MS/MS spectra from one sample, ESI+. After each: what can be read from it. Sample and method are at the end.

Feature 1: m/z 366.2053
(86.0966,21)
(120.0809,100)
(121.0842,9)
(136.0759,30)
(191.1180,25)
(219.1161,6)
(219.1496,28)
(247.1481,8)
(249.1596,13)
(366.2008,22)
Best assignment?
By mass alone: 120.0809 C8H10N+, 86.0966 C5H12N+. Formula candidates: C15H32N3O5S+ (score 0.33, explains 100%). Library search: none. Observed at 1.9 min.

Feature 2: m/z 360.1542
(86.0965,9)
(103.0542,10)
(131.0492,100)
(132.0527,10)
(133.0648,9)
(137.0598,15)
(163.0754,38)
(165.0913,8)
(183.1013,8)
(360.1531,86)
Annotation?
By mass alone: 103.0542 C8H7+, 86.0965 C5H12N+. Formula candidates: C18H22N3O5+ (score 0.38, explains 96%). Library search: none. Observed at 1.9 min.

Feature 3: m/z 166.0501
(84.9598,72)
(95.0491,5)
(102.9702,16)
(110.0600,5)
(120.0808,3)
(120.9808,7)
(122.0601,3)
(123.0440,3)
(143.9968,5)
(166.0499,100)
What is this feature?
The ion is C8H8NO3+. May be an in-source fragment. Observed at 1.9 min.

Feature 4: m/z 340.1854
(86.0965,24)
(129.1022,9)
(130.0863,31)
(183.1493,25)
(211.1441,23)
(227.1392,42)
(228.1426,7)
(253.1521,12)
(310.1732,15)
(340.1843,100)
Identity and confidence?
Losses from the precursor: C5H7NO3 to 211.1441. By mass alone: 86.0965 C5H12N+. No confident formula. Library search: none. Observed at 2.0 min.

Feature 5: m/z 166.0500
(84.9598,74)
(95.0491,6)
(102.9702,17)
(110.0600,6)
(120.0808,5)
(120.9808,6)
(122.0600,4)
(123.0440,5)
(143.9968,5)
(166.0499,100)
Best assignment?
Ion formula probably C8H8NO3+. May be an in-source fragment. Observed at 2.0 min.

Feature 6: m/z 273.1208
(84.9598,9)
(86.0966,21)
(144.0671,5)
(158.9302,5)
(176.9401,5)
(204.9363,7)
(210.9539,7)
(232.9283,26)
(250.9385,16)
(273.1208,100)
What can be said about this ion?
The ion is C13H18N2NaO3+. Another ion of the same compound would help confirm this. Observed at 2.1 min.

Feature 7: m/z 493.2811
(98.0965,10) C6H12N+
(119.0492,11) C8H7O+
(120.0573,8) C8H8O+•
(155.1179,24) C8H15N2O+
(229.2023,13) C11H25N4O+
(251.0700,15) C16H11O3+
(265.0857,38) C17H13O3+
(266.0891,8)
(464.2541,8) C27H34N3O4+ (CH3N lost)
(493.2809,100) C28H37N4O4+ precursor
Best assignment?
Tentatively O=C1C2c3cc(ccc3OC2c2ccc(O)cc2)C2CC(O)=NCCCN1CCCCNCCCN2 or a related isomer (C28H36N4O4, [M+H]+). Class: 2-arylbenzofuran flavonoids. Observed at 2.1 min.
Candidates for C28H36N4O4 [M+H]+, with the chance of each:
O=C1C2c3cc(ccc3OC2c2ccc(O)cc2)C2CC(O)=NCCCN1CCCCNCCCN2 0.35
O=C1CC2NCCCNCCCCN(CCCN1)C(=O)C=Cc1ccc(O)c(c1)Oc1ccc2cc1 0.12
O=C1CC2NCCCNCCCCN(CCCN1)C(=O)C1c3c(cccc32)OC1c1ccc(O)cc1 0.11
O=C1CC2NCCCCNCCCN(CCCN1)C(=O)C1c3cc2ccc3OC1c1ccc(O)cc1 0.06
other 0.36

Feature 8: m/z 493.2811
(98.0964,11) C6H12N+
(112.1121,7) C7H14N+
(119.0492,11) C8H7O+
(155.1179,25) C8H15N2O+
(229.2024,12) C11H25N4O+
(251.0701,15) C16H11O3+
(265.0856,40) C17H13O3+
(266.0891,9)
(464.2541,8) C27H34N3O4+ (CH3N lost)
(493.2807,100) C28H37N4O4+ precursor
Best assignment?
Tentatively O=C1C2c3cc(ccc3OC2c2ccc(O)cc2)C2CC(O)=NCCCN1CCCCNCCCN2 or a related isomer (C28H36N4O4, [M+H]+). Observed at 2.2 min.
Candidates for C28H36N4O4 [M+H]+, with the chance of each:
O=C1C2c3cc(ccc3OC2c2ccc(O)cc2)C2CC(O)=NCCCN1CCCCNCCCN2 0.35
O=C1CC2NCCCNCCCCN(CCCN1)C(=O)C=Cc1ccc(O)c(c1)Oc1ccc2cc1 0.12
O=C1CC2NCCCNCCCCN(CCCN1)C(=O)C1c3c(cccc32)OC1c1ccc(O)cc1 0.11
O=C1CC2NCCCCNCCCN(CCCN1)C(=O)C1c3cc2ccc3OC1c1ccc(O)cc1 0.06
other 0.36

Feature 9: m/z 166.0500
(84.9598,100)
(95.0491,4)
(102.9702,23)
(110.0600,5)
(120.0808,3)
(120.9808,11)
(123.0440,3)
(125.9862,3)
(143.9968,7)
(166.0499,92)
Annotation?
Probably not a sample metabolite as such: calcium adduct ion, CaC2H12N3O3+. Observed at 2.2 min.

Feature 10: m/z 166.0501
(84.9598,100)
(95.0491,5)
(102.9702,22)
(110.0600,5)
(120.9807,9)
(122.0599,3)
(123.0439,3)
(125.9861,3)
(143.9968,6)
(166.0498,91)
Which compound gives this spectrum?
Probably not a sample metabolite as such: calcium adduct ion, CaC2H12N3O3+. Observed at 2.3 min.

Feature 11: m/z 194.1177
(113.9637,13)
(131.9743,7)
(135.0440,49) C8H7O2+ (C3H9N lost)
(150.0550,30) C8H8NO2+ (C3H8 lost)
(154.1226,8)
(161.0596,8)
(166.0499,13)
(177.0547,6)
(178.0498,42)
(194.1175,100) C11H16NO2+ precursor
What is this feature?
C11H16NO2+; most likely C11H15NO2 as [M+H]+. No structure assigned. Observed at 2.3 min.

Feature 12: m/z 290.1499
(147.0441,57) C9H7O2+
(160.0758,12) C10H10NO+
(202.0864,50) C12H12NO2+ (C3H8N2O lost)
(202.1087,6)
(203.0895,8)
(204.1020,100) C12H14NO2+ (C3H6N2O lost)
(219.1129,24) C12H15N2O2+ (C3H5NO lost)
(221.1287,12) C12H17N2O2+ (C3H3NO lost)
(275.1751,30)
(290.1480,5) C15H20N3O3+ precursor
Which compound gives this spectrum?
C15H20N3O3+; most likely C15H19N3O3 as [M+H]+. No structure assigned. Observed at 2.4 min.

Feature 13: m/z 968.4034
(119.0492,10) C8H7O+
(145.0286,20) C9H5O2+
(147.0441,100) C9H7O2+
(148.0475,9)
(175.0392,8) C10H7O3+
(177.0547,67) C10H9O3+
(204.1021,49) C12H14NO2+
(207.0653,25) C11H11O4+
(454.2547,9)
(968.4028,14) C48H62N3O18+ precursor
Annotation?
Ion formula probably C48H62N3O18+. Observed at 2.5 min.

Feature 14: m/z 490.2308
(86.0965,18) C5H12N+
(117.0912,7) C6H13O2+
(120.0812,6) C8H10N+
(147.0439,8) C9H7O2+
(162.0550,7) C9H8NO2+
(177.0547,6) C10H9O3+
(199.0398,6) C12H7O3+
(310.2300,6)
(314.1826,11) C16H25N3NaO2+
(490.2310,100) C26H33N3NaO5+ precursor
Annotation?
Tentatively COc1cc(C=CC(=O)NCCCN(CCCCN)C(=O)C=Cc2ccc(O)cc2)ccc1O or a related isomer (C26H33N3O5, [M+Na]+). Observed at 2.5 min.
Candidates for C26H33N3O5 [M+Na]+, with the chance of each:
COc1cc(C=CC(=O)N(CCCCN)CCCNC(=O)C=Cc2ccc(O)cc2)ccc1O 0.08
COc1cc(C=CC(=O)N(CCCN)CCCCNC(=O)C=Cc2ccc(O)cc2)ccc1O 0.06
COc1cc(C=CC(=O)N(CCCCNCCCN)C(=O)C=Cc2ccc(O)cc2)ccc1O (in silico) 0.05
COc1cc(C=CC(=O)NCCCCN(CCCN)C(=O)C=Cc2ccc(O)cc2)ccc1O 0.04
COc1cc(C=CC(=O)NCCCN(CCCCN)C(=O)C=Cc2ccc(O)cc2)ccc1O 0.04
other 0.73

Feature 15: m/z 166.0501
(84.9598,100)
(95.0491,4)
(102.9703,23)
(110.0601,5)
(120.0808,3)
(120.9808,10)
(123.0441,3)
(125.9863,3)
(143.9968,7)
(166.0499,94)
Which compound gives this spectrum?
Probably not a sample metabolite as such: calcium adduct ion, CaC2H12N3O3+. Observed at 2.7 min.

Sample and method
Organism or sample type: Zea mays
Mass spectrometer: Q-Exactive
Preparation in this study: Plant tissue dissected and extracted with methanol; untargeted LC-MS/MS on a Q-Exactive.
Material: corn plant tissue
Treatment: untreated control
Extract: methanol
Data set: Corn-Bacillus Interaction V
